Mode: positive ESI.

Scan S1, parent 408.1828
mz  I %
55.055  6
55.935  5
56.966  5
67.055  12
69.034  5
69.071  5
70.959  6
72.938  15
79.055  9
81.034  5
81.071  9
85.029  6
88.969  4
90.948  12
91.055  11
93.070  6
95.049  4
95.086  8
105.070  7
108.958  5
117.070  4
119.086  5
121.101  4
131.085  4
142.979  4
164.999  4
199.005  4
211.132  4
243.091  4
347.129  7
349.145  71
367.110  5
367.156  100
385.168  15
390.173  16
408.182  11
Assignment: Precursor loses H2O to 390.173. By mass alone: 105.070 C8H9+, 95.086 C7H11+, 93.070 C7H9+, 91.055 C7H7+, 81.034 C5H5O+, 79.055 C6H7+. Formula: undetermined. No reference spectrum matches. Energy setting: 27.5.

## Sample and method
Source given for the study: Vachellia farnesiana
Mass spectrometer: Q Exactive
Title: Reference metabolome of Vachellia farnesiana, several tissues, redundant spectra removed
